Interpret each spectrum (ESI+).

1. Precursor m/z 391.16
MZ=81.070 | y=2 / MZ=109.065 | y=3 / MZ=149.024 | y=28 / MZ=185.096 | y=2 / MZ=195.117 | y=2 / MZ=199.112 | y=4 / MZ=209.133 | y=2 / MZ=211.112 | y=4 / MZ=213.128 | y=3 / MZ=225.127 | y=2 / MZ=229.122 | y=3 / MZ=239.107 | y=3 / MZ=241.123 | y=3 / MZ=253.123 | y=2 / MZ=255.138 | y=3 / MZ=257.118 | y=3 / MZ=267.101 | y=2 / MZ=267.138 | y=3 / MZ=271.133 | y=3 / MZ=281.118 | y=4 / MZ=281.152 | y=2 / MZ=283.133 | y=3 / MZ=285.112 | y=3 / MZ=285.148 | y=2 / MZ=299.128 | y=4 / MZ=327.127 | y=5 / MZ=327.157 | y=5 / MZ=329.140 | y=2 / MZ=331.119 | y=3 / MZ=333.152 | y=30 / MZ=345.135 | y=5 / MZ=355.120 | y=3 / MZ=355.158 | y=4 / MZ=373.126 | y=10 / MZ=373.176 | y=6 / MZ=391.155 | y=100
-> Low-mass fragments fit 109.065 C7H9O+, 81.070 C6H9+. Retention 256 s.

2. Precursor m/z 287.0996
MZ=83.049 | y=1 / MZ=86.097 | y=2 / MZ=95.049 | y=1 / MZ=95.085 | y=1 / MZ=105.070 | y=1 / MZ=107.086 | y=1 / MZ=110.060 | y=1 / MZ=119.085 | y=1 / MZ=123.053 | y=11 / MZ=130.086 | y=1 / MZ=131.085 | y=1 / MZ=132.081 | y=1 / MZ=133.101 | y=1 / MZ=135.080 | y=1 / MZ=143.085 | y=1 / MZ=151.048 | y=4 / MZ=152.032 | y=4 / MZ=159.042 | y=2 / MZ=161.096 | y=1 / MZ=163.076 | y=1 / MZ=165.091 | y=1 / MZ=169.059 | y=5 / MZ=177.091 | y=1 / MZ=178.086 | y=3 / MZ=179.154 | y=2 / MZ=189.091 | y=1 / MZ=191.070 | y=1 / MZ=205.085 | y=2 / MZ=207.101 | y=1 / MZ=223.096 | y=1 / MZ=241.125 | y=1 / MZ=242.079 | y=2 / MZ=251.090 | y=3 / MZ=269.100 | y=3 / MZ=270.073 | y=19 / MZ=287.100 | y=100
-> Low-mass fragments fit 132.081 C9H10N+, 86.097 C5H12N+. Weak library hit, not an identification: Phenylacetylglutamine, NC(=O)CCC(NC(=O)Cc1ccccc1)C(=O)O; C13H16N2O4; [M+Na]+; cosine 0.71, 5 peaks. Retention 207 s.

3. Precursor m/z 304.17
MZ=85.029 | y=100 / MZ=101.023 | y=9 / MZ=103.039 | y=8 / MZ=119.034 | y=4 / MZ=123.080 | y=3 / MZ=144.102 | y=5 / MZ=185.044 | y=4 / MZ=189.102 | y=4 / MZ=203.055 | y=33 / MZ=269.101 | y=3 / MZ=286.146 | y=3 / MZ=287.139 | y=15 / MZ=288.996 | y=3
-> Low-mass fragments fit 144.102 C7H14NO2+, 103.039 C4H7O3+, 101.023 C4H5O3+, 85.029 C4H5O2+. Retention 214 s.

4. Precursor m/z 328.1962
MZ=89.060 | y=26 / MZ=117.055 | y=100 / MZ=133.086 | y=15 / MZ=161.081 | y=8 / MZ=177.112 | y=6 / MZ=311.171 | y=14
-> Low-mass fragments fit 133.086 C6H13O3+, 117.055 C5H9O3+, 89.060 C4H9O2+. Often a marker: 89.060 (polyethylene glycol unit); isomers are possible. Retention 226 s.

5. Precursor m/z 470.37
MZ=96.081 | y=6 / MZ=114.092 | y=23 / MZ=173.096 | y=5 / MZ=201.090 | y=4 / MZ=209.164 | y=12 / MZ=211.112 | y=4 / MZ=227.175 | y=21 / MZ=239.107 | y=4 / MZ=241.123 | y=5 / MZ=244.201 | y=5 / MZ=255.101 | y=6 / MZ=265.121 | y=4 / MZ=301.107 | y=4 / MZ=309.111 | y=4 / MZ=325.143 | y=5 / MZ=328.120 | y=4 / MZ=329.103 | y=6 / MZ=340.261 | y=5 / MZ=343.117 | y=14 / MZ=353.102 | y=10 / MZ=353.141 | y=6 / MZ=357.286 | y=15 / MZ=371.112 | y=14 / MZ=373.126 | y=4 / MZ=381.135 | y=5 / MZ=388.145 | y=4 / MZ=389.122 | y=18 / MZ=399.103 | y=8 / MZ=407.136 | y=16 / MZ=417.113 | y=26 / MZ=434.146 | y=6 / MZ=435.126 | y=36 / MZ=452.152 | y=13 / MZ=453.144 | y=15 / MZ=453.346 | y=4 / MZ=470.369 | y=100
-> Low-mass fragments fit 114.092 C6H12NO+, 96.081 C6H10N+. Retention 209 s.

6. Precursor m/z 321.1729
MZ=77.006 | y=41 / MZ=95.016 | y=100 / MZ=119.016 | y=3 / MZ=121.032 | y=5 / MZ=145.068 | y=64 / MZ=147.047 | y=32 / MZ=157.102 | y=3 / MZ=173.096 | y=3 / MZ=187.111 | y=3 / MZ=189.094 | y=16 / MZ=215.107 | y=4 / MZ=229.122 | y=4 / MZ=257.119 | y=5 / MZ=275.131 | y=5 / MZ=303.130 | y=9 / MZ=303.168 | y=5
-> No annotation. Retention 238 s.

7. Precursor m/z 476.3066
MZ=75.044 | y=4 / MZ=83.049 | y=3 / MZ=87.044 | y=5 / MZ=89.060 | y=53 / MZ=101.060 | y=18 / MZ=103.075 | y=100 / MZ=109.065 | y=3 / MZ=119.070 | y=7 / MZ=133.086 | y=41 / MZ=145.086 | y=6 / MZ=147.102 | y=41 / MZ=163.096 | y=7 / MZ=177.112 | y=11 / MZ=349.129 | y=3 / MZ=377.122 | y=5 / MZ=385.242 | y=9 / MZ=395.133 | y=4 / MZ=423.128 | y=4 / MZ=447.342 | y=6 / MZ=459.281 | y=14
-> Low-mass fragments fit 147.102 C7H15O3+, 145.086 C7H13O3+, 133.086 C6H13O3+, 119.070 C5H11O3+, 103.075 C5H11O2+, 101.060 C5H9O2+, 89.060 C4H9O2+. Often a marker: 133.086 (polyethylene glycol unit), 89.060 (polyethylene glycol unit); isomers are possible. Retention 256 s.

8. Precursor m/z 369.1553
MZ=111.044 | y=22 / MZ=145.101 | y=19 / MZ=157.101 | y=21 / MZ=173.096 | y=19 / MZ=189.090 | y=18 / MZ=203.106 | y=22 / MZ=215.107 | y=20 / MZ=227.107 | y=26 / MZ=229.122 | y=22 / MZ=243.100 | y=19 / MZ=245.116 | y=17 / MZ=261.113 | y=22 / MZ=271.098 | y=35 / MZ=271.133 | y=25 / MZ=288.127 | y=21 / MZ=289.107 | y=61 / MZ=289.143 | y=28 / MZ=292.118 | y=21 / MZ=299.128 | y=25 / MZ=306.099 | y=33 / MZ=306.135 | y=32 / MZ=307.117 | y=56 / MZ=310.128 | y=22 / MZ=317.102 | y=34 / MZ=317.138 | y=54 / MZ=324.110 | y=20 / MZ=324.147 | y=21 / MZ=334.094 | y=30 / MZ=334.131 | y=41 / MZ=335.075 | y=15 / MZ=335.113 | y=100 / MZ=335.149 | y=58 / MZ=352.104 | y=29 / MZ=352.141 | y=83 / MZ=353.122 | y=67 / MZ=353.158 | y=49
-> Low-mass fragments fit 157.101 C12H13+, 145.101 C11H13+, 111.044 C6H7O2+. Retention 226 s.

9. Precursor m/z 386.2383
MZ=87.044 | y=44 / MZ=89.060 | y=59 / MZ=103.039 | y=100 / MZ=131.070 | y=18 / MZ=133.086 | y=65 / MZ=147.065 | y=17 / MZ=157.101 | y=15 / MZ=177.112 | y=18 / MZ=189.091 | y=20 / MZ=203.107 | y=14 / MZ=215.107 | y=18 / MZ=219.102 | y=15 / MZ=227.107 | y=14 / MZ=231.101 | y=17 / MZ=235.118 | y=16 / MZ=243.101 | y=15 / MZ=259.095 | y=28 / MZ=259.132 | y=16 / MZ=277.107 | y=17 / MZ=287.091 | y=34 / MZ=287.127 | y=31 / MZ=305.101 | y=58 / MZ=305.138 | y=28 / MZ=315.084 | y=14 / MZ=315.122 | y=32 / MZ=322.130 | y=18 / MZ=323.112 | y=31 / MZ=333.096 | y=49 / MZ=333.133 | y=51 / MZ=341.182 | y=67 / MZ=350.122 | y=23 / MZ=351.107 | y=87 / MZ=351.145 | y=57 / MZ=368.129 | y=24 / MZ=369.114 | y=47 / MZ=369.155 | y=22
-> Low-mass fragments fit 157.101 C12H13+, 147.065 C6H11O4+, 133.086 C6H13O3+, 131.070 C6H11O3+, 103.039 C4H7O3+, 89.060 C4H9O2+, 87.044 C4H7O2+. Often a marker: 133.086 (polyethylene glycol unit), 89.060 (polyethylene glycol unit); isomers are possible. Retention 205 s.

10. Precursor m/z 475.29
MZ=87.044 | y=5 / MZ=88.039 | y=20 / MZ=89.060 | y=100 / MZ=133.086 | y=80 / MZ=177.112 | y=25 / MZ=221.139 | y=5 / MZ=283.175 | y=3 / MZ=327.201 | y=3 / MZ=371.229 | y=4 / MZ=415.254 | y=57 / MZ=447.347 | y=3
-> Low-mass fragments fit 133.086 C6H13O3+, 89.060 C4H9O2+, 88.039 C3H6NO2+. Often a marker: 133.086 (polyethylene glycol unit), 89.060 (polyethylene glycol unit); isomers are possible. Retention 246 s.

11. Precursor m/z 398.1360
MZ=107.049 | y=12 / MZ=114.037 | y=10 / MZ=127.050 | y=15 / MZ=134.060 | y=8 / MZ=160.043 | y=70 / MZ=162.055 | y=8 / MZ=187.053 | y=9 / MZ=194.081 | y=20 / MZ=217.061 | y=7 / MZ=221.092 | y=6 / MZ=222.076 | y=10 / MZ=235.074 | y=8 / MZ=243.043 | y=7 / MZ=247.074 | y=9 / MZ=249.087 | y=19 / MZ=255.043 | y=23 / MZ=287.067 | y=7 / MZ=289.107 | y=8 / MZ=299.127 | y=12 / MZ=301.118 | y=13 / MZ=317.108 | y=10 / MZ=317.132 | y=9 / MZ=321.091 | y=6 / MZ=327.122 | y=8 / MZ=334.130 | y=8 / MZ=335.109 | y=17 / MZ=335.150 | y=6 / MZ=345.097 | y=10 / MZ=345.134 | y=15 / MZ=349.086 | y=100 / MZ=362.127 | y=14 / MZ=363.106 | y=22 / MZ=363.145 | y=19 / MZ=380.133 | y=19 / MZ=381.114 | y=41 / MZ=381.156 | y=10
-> Low-mass fragments fit 127.050 C5H7N2O2+, 107.049 C7H7O+. Retention 215 s.

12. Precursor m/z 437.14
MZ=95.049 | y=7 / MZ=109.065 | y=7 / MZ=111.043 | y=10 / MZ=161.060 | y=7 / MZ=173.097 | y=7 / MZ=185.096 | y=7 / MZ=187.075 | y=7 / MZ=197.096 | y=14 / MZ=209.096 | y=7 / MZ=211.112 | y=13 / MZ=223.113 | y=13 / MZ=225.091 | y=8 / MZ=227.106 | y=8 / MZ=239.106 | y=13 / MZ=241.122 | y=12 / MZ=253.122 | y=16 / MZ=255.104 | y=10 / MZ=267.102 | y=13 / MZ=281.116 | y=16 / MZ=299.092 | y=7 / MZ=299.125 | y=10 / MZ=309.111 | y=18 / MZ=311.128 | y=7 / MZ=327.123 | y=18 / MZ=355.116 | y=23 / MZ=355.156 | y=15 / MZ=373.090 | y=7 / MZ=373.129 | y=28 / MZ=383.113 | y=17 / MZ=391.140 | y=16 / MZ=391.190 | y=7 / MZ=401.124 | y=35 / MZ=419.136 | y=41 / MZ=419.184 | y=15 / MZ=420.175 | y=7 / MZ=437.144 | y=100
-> Probably not a sample metabolite as such: calcium adduct ion, CaC15H29N2O10+. Retention 212 s.

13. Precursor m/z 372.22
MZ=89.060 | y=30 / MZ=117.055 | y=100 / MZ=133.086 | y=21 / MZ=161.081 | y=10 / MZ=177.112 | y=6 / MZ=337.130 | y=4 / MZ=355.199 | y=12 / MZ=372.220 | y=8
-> Low-mass fragments fit 161.081 C7H13O4+, 133.086 C6H13O3+, 117.055 C5H9O3+, 89.060 C4H9O2+. Often a marker: 133.086 (polyethylene glycol unit), 89.060 (polyethylene glycol unit); isomers are possible. Retention 246 s.

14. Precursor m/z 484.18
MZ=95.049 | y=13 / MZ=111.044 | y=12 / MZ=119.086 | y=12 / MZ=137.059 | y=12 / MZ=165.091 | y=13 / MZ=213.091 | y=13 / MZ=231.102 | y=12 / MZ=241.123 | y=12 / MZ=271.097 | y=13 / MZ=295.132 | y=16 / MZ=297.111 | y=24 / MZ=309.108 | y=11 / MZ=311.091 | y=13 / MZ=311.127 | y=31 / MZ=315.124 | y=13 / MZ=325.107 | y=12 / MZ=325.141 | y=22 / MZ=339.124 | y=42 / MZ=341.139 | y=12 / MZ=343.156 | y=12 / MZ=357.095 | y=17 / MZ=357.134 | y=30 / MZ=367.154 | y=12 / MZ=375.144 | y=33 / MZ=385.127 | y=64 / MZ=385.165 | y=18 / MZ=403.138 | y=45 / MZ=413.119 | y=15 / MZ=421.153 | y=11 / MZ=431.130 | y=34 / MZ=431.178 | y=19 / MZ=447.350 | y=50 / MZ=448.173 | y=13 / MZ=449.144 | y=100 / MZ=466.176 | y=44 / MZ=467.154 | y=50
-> Low-mass fragments fit 165.091 C10H13O2+, 119.086 C9H11+, 111.044 C6H7O2+, 95.049 C6H7O+. Retention 244 s.

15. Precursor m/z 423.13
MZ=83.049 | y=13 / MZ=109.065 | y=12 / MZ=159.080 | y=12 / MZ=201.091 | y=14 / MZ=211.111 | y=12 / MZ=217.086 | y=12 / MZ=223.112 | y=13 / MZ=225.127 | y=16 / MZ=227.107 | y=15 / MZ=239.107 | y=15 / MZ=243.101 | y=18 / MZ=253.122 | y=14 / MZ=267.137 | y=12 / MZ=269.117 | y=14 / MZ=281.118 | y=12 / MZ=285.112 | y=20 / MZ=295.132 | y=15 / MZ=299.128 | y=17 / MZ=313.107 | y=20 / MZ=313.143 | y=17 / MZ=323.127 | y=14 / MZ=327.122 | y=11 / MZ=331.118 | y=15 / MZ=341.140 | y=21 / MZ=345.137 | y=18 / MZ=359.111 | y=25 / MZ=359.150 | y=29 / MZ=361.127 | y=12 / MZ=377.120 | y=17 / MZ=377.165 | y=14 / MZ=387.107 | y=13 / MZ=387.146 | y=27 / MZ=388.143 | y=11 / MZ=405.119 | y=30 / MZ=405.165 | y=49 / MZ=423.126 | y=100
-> Low-mass fragments fit 109.065 C7H9O+, 83.049 C5H7O+. Retention 239 s.

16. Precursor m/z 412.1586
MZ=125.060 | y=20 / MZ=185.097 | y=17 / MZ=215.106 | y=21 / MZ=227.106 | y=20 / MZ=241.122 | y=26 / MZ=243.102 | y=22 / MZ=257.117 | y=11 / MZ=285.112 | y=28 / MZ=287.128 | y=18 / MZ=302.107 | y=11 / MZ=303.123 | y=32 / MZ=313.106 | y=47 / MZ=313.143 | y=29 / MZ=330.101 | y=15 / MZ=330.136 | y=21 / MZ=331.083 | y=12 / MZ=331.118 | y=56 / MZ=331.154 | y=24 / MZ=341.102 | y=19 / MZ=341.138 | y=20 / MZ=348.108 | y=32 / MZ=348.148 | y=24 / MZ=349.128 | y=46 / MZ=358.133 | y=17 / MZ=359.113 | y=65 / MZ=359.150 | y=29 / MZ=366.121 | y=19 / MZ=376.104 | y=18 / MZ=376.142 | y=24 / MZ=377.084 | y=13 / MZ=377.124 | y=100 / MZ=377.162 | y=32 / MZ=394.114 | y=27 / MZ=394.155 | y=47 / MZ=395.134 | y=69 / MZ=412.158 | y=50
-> Low-mass fragments fit 125.060 C7H9O2+. Retention 227 s.

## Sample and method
Source given for the study: environmental samples
Mass spectrometer: Q Exactive
Sample: setting: coral reef; material: coral reef seawater dissolved organic matter; extract: PPL solid phase extraction
Data set: Coral Reef DOM - HRAMP
Repository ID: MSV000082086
